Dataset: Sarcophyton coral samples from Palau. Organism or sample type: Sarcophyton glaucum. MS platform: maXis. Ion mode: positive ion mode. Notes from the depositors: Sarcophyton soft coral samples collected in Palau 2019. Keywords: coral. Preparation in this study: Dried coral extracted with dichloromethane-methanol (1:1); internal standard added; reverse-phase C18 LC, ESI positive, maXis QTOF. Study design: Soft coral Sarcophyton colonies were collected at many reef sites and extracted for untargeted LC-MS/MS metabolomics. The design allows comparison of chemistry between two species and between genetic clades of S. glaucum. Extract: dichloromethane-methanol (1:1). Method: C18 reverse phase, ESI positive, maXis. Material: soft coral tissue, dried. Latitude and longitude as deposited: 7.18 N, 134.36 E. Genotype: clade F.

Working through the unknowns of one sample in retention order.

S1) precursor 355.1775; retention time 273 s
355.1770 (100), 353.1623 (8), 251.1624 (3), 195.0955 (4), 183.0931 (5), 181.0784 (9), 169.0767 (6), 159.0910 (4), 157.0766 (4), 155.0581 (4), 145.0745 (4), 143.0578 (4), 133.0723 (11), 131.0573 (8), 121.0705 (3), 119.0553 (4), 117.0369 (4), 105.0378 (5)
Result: Low-mass fragments fit 157.0766 C10H9N2+.

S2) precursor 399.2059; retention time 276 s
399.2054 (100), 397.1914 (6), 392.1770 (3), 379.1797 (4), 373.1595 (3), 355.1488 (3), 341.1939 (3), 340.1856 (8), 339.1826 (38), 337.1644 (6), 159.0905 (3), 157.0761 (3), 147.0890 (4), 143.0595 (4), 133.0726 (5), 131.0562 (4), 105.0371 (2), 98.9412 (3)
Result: Low-mass fragments fit 157.0761 C10H9N2+.

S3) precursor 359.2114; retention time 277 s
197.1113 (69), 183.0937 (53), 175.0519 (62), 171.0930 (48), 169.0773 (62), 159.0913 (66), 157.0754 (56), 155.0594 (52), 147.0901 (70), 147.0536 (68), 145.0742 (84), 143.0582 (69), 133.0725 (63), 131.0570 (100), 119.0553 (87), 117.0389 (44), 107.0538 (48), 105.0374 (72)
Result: Low-mass fragments fit 159.0913 C10H11N2+.

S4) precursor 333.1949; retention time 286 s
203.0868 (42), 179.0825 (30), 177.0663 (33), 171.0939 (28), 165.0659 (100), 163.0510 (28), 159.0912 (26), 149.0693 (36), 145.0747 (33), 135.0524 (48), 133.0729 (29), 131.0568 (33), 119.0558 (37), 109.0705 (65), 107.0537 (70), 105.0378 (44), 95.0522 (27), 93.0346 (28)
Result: Low-mass fragments fit 159.0912 C10H11N2+.

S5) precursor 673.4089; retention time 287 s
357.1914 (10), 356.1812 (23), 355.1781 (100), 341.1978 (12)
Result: Tentative composition C40H58NaO7+. Another ion of the same compound would help confirm this.

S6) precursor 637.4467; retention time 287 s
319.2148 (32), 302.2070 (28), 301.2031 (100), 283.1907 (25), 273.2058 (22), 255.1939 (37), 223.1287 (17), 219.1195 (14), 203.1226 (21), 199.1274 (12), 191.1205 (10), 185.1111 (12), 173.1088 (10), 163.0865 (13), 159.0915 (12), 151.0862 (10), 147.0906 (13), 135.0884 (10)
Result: Tentative composition C40H61O6+.

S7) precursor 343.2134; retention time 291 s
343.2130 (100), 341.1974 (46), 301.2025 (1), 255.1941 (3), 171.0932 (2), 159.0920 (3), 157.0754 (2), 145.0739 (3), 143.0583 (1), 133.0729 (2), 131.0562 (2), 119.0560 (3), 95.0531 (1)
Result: Tentative composition C18H31O6+. Possibly formed in the source.

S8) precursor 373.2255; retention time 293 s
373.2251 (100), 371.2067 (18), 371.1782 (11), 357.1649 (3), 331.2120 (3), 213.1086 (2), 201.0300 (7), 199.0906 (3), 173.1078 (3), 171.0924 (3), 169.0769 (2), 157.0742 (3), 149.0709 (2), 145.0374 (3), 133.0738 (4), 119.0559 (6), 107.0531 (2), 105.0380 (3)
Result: Low-mass fragments fit 173.1078 C11H13N2+.
